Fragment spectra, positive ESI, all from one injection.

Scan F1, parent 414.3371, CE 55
{56.9656, 35} {70.0658, 108} [C4H8N+] {72.0815, 39} [C4H10N+] {81.0706, 41} [C6H9+] {84.0813, 38} [C5H10N+] {86.0971, 26} [C5H12N+] {89.0602, 34} {91.0547, 120} [C7H7+]
{98.0969, 303} [C6H12N+] {100.0760, 40} [C5H10NO+] {114.0916, 39} [C6H12NO+] {130.0652, 35} [C9H8N+] {132.0807, 41} [C9H10N+] {133.1011, 26} [C10H13+] {144.0808, 32} [C10H10N+] {167.0335, 28}
{178.0776, 140} [C14H10+•] {179.0864, 185} [C14H11+] {180.0893, 149} {211.0288, 26} {215.0490, 25} {300.0664, 33} {304.8614, 64} {304.8825, 85}
{382.3110, 29} [C26H40NO+ (CH4O lost)] {396.3260, 393} {397.3301, 30} {414.3367, 999} [C27H44NO2+ precursor]
Interpretation: Tentative composition C27H44NO2+. Observed at 338 s.

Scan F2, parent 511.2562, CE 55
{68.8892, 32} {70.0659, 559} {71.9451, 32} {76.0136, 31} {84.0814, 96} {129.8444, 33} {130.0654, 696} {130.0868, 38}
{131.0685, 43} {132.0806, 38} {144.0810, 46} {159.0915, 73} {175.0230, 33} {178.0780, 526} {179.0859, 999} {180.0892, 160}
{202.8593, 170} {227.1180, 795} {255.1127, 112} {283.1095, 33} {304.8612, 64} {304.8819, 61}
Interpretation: Fragments with one fitting formula: 130.0654 C9H8N+, 84.0814 C5H10N+, 70.0659 C4H8N+. Possible markers: 130.0654 (indole methylene), 70.0659 (proline immonium). Observed at 392 s.

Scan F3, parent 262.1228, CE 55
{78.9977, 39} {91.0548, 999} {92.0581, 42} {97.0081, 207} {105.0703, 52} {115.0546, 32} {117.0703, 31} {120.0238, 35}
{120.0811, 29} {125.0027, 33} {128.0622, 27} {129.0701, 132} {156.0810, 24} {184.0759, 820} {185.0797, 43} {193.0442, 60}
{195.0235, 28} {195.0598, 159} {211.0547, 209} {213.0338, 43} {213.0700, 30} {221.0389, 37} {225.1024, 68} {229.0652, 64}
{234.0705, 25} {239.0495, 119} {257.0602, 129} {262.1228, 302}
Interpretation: Mass differences fit C6H6 to 184.0759. Candidate ion formulas, none certain: C18H16NO+ (score 0.82, explains 39%). If C18H16NO+: fragment formulas: 184.0759 C12H10NO+, 129.0701 C10H9+, 105.0703 C8H9+, 91.0548 C7H7+. The spectrum may be mixed. Observed at 387 s.

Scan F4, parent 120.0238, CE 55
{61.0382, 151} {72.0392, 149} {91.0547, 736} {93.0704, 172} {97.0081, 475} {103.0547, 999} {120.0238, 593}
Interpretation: Not annotated. Observed at 330 s.

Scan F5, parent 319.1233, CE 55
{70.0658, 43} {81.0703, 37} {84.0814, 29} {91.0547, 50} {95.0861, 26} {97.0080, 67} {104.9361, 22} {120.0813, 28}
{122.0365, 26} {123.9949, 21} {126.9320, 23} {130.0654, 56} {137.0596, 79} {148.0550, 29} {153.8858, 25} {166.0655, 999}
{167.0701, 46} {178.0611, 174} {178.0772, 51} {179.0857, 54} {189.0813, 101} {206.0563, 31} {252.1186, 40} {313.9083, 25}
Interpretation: Fragments with one fitting formula: 130.0654 C9H8N+, 91.0547 C7H7+. Observed at 371 s.

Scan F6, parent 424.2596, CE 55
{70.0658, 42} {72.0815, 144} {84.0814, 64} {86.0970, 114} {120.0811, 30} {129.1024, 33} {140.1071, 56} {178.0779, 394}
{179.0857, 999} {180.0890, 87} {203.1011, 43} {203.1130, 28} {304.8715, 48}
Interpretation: Candidate ion formulas, none certain: C25H34N3O3+ (score 0.77, explains 76%). Top candidate: [M+H]+ of C25H33N3O3. If C25H34N3O3+: main product ions: 179.0857 C14H11+, 140.1071 C8H14NO+, 86.0970 C5H12N+, 84.0814 C5H10N+, 72.0815 C4H10N+, 70.0658 C4H8N+. Observed at 373 s.

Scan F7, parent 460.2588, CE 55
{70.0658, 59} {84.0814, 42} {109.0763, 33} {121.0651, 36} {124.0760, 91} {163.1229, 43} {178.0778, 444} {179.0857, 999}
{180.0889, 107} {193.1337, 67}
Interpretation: Fragments with one fitting formula: 124.0760 C7H10NO+, 70.0658 C4H8N+. Observed at 369 s.

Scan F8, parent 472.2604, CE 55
{69.0706, 21} {70.0659, 93} [C4H8N+] {72.0815, 28} {81.0704, 24} {84.0813, 46} [C5H10N+] {86.0970, 154} [C5H12N+] {91.0548, 32} {99.0444, 27}
{101.0238, 24} {103.0548, 31} {110.0717, 33} {120.0811, 330} [C8H10N+] {130.0652, 29} {145.0494, 21} {178.0778, 489} [C14H10+•] {179.0858, 999} [C14H11+]
{180.0891, 105} {202.1068, 21} {304.8819, 30}
Interpretation: Tentative composition C29H34N3O3+. Observed at 390 s.

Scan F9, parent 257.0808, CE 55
{55.0551, 68} [C4H7+] {56.9656, 311} {75.0018, 58} {83.0863, 126} {84.0814, 49} {84.9604, 76} {91.0548, 205} [C7H7+ (C8H6O4 lost)] {93.0123, 599}
{95.0497, 999} [C6H7O+ (C9H6O3 lost)] {97.0081, 72} {107.0496, 785} [C7H7O+ (C8H6O3 lost)] {119.0495, 73} [C8H7O+ (C7H6O3 lost)] {121.0289, 57} [C7H5O2+ (C8H8O2 lost)] {121.0651, 82} [C8H9O+ (C7H4O3 lost)] {123.0443, 976} [C7H7O2+ (C8H6O2 lost)] {135.0442, 225} [C8H7O2+ (C7H6O2 lost)]
{137.0235, 299} [C7H5O3+ (C8H8O lost)] {147.0439, 47} [C9H7O2+ (C6H6O2 lost)] {163.0390, 353} [C9H7O3+ (C6H6O lost)] {169.0174, 94} {175.0900, 344} {187.0282, 131} {187.1235, 46} {198.0011, 56}
{211.0288, 57} {229.0387, 72} {234.9186, 136} {234.9520, 180}
Interpretation: Tentative composition C15H13O4+. The call may need more than this one scan. The spectrum may be mixed. Observed at 357 s.

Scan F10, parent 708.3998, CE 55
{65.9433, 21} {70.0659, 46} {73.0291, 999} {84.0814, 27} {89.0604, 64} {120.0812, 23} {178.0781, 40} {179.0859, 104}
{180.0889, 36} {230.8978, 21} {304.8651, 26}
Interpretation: Fragments with one fitting formula: 89.0604 C4H9O2+, 73.0291 C3H5O2+. Observed at 359 s.

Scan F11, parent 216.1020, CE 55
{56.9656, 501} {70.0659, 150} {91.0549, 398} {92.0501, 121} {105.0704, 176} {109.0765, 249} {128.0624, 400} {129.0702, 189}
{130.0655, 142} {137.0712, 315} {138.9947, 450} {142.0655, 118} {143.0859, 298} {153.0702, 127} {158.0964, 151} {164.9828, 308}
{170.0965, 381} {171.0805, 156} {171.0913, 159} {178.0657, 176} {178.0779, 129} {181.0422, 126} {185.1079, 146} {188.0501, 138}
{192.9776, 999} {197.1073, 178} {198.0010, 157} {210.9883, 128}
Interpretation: Tentative composition C13H14NO2+. Much of the strong signal is not assigned to this ion. Observed at 365 s.

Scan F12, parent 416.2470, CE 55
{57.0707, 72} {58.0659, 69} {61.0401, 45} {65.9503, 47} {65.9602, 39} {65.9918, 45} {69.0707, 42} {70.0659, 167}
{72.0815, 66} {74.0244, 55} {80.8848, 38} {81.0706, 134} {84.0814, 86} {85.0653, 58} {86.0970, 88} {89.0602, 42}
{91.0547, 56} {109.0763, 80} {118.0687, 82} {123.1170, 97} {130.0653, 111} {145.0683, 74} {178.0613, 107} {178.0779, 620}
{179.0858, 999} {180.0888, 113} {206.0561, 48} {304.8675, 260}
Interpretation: Fragments with one fitting formula: 130.0653 C9H8N+, 123.1170 C9H15+, 109.0763 C6H9N2+, 91.0547 C7H7+, 86.0970 C5H12N+, 85.0653 C5H9O+, 84.0814 C5H10N+, 81.0706 C6H9+, 74.0244 C2H4NO2+, 72.0815 C4H10N+. Candidate ion formulas, none certain: C21H38NO5S+ (score 0.32, explains 67%). Observed at 365 s.

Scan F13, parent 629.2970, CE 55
{50.0332, 28} {54.0192, 28} {58.9187, 28} {66.9516, 35} {70.0658, 227} [C4H8N+] {70.9143, 36} {84.0814, 179} [C5H10N+] {116.0709, 66} [C5H10NO2+]
{120.0812, 49} [C8H10N+] {124.0118, 33} {130.0654, 66} [C9H8N+] {134.0012, 30} {136.0760, 102} [C8H10NO+] {178.0780, 339} [C14H10+•] {179.0857, 999} [C14H11+] {180.0892, 97}
{229.9695, 28} {294.9979, 35} {332.2147, 35} {403.2811, 32} {607.6002, 31}
Interpretation: C35H41N4O7+; most likely C35H40N4O7 as [M+H]+. No structure assigned. Likely class: Fluorenes. Observed at 363 s.
Chance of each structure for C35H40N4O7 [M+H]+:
- O=C(O)C1CCCN1C(=O)C1CCCN1C(=O)C1CCCN1C(=O)C1CCCN1C(=O)OCC1c2ccccc2-c2ccccc21 (0.44)
- something else (0.56)

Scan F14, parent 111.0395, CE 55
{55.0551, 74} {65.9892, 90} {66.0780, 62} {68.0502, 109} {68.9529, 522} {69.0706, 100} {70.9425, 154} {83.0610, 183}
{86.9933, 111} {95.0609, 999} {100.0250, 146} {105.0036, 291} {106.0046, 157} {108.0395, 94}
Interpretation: Unassigned. Observed at 338 s.

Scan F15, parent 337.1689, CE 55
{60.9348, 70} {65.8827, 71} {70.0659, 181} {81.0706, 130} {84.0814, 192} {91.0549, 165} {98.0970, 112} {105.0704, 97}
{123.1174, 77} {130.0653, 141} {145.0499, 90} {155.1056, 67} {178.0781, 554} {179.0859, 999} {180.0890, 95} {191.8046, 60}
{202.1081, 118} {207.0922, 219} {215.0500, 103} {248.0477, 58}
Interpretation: Fragments with one fitting formula: 145.0499 C6H9O4+, 130.0653 C9H8N+, 123.1174 C9H15+, 105.0704 C8H9+, 98.0970 C6H12N+, 91.0549 C7H7+, 84.0814 C5H10N+, 81.0706 C6H9+. Possible markers: 91.0549 (benzyl or tropylium), 84.0814 (lysine or pipecolate immonium). Observed at 376 s.

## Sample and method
Species: Bacteroides thetaiotaomicron
Mass spectrometer: Thermo Q-Exactive HF
Sample metadata: strain: ATCC 29148; treatment: 13C-labelled inulin tracer; method: Fmoc-derivatization-LC-HRMS; time: 24 h; material: microbial cells; sample source: Bacteroides thetaiotaomicron cells
Data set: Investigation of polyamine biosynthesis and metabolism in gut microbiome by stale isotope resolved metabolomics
